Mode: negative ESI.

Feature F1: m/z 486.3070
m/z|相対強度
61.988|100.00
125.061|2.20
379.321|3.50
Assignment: Best ion formula, uncertain: C25H44NO8-. Estimated probability 0.89. Collision energy 27.5.

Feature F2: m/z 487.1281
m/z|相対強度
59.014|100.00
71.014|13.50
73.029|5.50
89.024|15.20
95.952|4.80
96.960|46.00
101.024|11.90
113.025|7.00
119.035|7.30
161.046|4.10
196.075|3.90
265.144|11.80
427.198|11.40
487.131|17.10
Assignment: Fragments with one fitting formula: 113.025 C5H5O3-, 101.024 C4H5O3-, 89.024 C3H5O3-, 73.029 C3H5O2-, 71.014 C3H3O2-, 59.014 C2H3O2-. Collision energy 27.5.

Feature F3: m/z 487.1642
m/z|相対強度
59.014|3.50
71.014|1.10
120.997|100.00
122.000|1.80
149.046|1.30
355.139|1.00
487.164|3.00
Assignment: Ranked ion formulas (unconfirmed): C22H31O10S- (score 0.50, explains 92%). If right, neutral C22H32O10S, [M-H]-. Collision energy 27.5.

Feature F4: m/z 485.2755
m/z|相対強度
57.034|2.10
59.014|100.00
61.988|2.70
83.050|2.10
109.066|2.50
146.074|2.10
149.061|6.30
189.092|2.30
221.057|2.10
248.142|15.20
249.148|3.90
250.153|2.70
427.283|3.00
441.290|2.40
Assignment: Best ion formula, uncertain: C25H41O9-. Estimated probability 0.83. Collision energy 27.5.
Fragment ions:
  m/z 59.014 C2H3O2-
  m/z 149.061 C9H9O2-
  m/z 248.142 C15H20O3-•

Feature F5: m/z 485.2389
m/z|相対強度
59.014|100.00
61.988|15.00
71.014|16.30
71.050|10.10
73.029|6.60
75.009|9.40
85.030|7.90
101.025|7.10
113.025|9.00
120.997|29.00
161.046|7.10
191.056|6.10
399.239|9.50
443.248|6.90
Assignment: Fragments with one fitting formula: 161.046 C6H9O5-, 113.025 C5H5O3-, 101.025 C4H5O3-, 85.030 C4H5O2-, 75.009 C2H3O3-, 73.029 C3H5O2-, 71.050 C4H7O-, 71.014 C3H3O2-, 59.014 C2H3O2-. Collision energy 27.5.

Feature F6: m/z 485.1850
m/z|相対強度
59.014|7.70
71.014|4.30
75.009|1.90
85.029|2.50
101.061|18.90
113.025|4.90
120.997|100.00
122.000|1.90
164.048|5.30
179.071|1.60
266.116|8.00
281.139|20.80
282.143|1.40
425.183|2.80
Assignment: Fragments with one fitting formula: 101.061 C5H9O2-, 59.014 C2H3O2-. Collision energy 27.5.

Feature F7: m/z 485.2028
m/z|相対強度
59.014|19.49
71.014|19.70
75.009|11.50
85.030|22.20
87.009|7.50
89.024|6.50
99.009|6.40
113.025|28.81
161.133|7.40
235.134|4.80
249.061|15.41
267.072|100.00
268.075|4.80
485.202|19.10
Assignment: Fragments with one fitting formula: 113.025 C5H5O3-, 99.009 C4H3O3-, 89.024 C3H5O3-, 87.009 C3H3O3-, 85.030 C4H5O2-, 75.009 C2H3O3-, 71.014 C3H3O2-, 59.014 C2H3O2-. Collision energy 27.5.

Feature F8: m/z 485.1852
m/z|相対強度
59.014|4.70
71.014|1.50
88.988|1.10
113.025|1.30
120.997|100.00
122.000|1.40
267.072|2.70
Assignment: Ranked ion formulas (unconfirmed): C23H33O9S- (score 0.51, explains 94%). If right, neutral C23H34O9S, [M-H]-. If C23H33O9S-: peaks explained: 120.997 C3H5O3S-, 59.014 C2H3O2-. Collision energy 27.5.

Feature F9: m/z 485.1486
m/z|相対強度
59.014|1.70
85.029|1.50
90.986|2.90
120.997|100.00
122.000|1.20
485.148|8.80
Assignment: Best ion formula, uncertain: C22H29O10S-. Estimated probability 0.54. Collision energy 27.5.
Fragment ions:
  m/z 120.997 C3H5O3S-
  m/z 485.148 C22H29O10S- precursor

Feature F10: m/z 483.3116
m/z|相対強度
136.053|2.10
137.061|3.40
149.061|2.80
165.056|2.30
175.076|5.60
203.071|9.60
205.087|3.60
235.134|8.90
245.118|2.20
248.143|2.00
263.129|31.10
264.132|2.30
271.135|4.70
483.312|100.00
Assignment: C30H43O5-; most likely C30H44O5 as [M-H]-. No structure assigned. Collision energy 27.5.

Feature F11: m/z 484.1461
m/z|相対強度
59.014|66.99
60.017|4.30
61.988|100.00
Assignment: Best ion formula, uncertain: C21H26NO12-. Estimated probability 0.80. Collision energy 27.5.
Fragment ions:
  m/z 59.014 C2H3O2-

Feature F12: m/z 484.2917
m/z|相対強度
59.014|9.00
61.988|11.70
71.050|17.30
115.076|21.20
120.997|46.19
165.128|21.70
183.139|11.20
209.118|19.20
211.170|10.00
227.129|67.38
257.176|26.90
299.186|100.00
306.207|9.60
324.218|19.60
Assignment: Fragments with one fitting formula: 115.076 C6H11O2-, 71.050 C4H7O-, 59.014 C2H3O2-. Collision energy 27.5.

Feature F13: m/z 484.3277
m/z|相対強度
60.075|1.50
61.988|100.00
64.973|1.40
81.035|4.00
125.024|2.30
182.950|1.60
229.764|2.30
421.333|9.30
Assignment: Best ion formula, uncertain: C26H46NO7-. Estimated probability 0.76. Collision energy 27.5.
Fragment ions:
  m/z 81.035 C5H5O-

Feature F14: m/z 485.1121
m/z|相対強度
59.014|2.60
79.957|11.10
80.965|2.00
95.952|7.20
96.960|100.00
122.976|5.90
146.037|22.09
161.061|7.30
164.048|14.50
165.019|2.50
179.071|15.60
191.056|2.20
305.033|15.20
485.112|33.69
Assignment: Best ion formula, uncertain: C21H25O11S-. Estimated probability 0.51. Collision energy 27.5.
Fragment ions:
  m/z 96.960 HO4S-
  m/z 122.976 C2H3O4S-
  m/z 146.037 C9H6O2-•
  m/z 161.061 C10H9O2-
  m/z 164.048 C9H8O3-•
  m/z 179.071 C10H11O3-
  m/z 485.112 C21H25O11S- precursor

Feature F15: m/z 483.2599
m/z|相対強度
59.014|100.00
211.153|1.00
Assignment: Best ion formula, uncertain: C25H39O9-. Estimated probability 0.74. Collision energy 27.5.
Fragment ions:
  m/z 59.014 C2H3O2-

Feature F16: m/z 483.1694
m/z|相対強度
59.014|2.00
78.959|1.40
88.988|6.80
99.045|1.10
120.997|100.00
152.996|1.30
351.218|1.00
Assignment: Ranked ion formulas (unconfirmed): C25H28N2O6P- (score 0.55, explains 88%); C23H31O9S- (score 0.44, explains 87%). If right, neutral C25H29N2O6P, [M-H]-. Collision energy 27.5.

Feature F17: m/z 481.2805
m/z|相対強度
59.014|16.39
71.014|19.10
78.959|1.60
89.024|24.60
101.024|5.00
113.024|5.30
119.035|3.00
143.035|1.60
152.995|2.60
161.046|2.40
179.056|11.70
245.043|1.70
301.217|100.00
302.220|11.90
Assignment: Precursor loses C6H12O6 to 301.217. Fragments with one fitting formula: 113.024 C5H5O3-, 89.024 C3H5O3-, 71.014 C3H3O2-, 59.014 C2H3O2-. Collision energy 27.5.

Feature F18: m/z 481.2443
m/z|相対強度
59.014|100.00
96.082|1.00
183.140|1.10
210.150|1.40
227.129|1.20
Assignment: Best ion formula, uncertain: C25H37O9-. Estimated probability 0.89. Collision energy 27.5.
Fragment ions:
  m/z 59.014 C2H3O2-

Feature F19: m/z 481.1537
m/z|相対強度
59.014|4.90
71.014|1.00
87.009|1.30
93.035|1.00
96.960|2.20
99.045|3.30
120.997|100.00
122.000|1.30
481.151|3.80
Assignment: Ranked ion formulas (unconfirmed): C23H29O9S- (score 0.88, explains 94%). If right, neutral C23H30O9S, [M-H]-. If C23H29O9S-: assigned ions: 120.997 C3H5O3S-, 59.014 C2H3O2-. Collision energy 27.5.

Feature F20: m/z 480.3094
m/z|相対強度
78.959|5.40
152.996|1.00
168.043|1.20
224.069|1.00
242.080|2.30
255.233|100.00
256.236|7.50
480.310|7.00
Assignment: C23H47NO7P-; most likely C23H48NO7P as [M-H]-. No structure assigned. Likely class: Glycerophospholipids. Estimated probability 0.99. Collision energy 27.5.
Ranked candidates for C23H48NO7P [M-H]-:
  CCCCCCCCCCCCCCCC(=O)OCC(O)COP(=O)(O)OCCN(C)C: 30%
  none of these: 70%
Fragment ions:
  m/z 78.959 O3P-
  m/z 255.233 C16H31O2-
  m/z 480.310 C23H47NO7P- precursor

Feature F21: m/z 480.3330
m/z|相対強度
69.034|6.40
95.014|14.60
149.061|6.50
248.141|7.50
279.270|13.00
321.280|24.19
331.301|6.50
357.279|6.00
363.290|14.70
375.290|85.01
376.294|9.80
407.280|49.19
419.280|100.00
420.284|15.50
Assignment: Best ion formula, uncertain: C27H46NO6-. Collision energy 27.5.

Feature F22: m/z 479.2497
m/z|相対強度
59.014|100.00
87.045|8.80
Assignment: Best ion formula, uncertain: C22H39O11-. Estimated probability 0.67. Collision energy 27.5.
Fragment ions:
  m/z 59.014 C2H3O2-
  m/z 87.045 C4H7O2-

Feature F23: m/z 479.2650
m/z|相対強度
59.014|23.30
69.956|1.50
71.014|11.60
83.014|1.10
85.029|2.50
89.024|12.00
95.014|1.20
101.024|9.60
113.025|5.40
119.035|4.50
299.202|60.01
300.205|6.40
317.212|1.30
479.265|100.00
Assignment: C26H39O8-; most likely C26H40O8 as [M-H]-. No structure assigned. Collision energy 27.5.

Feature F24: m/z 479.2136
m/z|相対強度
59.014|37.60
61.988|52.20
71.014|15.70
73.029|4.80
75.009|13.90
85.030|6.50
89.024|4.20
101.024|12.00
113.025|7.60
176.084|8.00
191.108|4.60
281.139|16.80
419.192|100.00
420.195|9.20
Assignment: The ion is C21H35O12-. Collision energy 27.5.

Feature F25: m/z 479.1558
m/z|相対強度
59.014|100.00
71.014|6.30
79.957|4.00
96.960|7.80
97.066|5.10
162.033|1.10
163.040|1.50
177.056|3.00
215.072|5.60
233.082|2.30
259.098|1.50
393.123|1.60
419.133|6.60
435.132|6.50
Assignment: C23H27O11-; most likely C23H28O11 as [M-H]-. No structure assigned. Estimated probability 0.81. Collision energy 27.5.
Ranked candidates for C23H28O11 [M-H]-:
  Isobrucein B, COC(=O)C12OCC34C(CC5C(C)=CC(=O)C(O)C5(C)C3C(O)C1O)OC(=O)C(OC(C)=O)C24: 34%
  none of these: 66%
Fragment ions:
  m/z 59.014 C2H3O2-
  m/z 71.014 C3H3O2-
  m/z 97.066 C6H9O-
  m/z 215.072 C13H11O3-
  m/z 435.132 C21H23O10- (C2H4O lost)

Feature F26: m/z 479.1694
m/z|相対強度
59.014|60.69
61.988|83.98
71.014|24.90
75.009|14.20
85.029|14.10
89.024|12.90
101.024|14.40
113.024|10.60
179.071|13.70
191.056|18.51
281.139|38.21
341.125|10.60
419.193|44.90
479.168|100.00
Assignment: Fragments with one fitting formula: 113.024 C5H5O3-, 101.024 C4H5O3-, 89.024 C3H5O3-, 85.029 C4H5O2-, 75.009 C2H3O3-, 71.014 C3H3O2-, 59.014 C2H3O2-. Collision energy 27.5.

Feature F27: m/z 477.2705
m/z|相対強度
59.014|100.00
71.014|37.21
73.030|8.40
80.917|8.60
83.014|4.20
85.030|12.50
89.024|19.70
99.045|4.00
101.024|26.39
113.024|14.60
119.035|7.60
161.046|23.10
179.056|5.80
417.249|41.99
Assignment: C23H41O10-; most likely C21H38O8 as [M+CH3COO]-. No structure assigned. Likely class: Prenol lipids. Estimated probability 0.81. Collision energy 27.5.
Fragment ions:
  m/z 59.014 C2H3O2-
  m/z 71.014 C3H3O2-
  m/z 73.030 C3H5O2-
  m/z 83.014 C4H3O2-
  m/z 85.030 C4H5O2-
  m/z 89.024 C3H5O3-
  m/z 99.045 C5H7O2-
  m/z 101.024 C4H5O3-
  m/z 113.024 C5H5O3-
  m/z 119.035 C4H7O4-
  m/z 161.046 C6H9O5-
  m/z 179.056 C6H11O6-

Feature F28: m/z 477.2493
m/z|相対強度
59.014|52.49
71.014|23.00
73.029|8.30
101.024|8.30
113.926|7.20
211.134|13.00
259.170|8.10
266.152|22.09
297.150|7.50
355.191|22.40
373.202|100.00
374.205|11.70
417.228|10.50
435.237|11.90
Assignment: Best ion formula, uncertain: C26H37O8-. Collision energy 27.5.

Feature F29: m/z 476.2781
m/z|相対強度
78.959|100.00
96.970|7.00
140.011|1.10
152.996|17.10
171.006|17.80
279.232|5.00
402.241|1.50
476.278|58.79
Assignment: [M-H]- of C23H44NO7P; probably GP-NAE 18:2, CCCCCC=CCC=CCCCCCCCC(=O)NCCOP(=O)(O)OCC(O)CO or a near isomer. Likely class: Glycerophospholipids. Estimated probability 0.78. Collision energy 27.5.
Ranked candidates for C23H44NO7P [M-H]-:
  GP-NAE 18:2, CCCCCC=CCC=CCCCCCCCC(=O)NCCOP(=O)(O)OCC(O)CO: 78%
  none of these: 22%
Fragment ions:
  m/z 78.959 O3P-
  m/z 96.970 H2O4P-
  m/z 152.996 C3H6O5P-
  m/z 171.006 C3H8O6P-
  m/z 476.278 C23H43NO7P- precursor

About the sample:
Organism listed for the study: Helianthus annuus
Acquired on: Q Exactive
Data set: Reference metabolome of Helianthus annuus, several tissues, redundant spectra removed
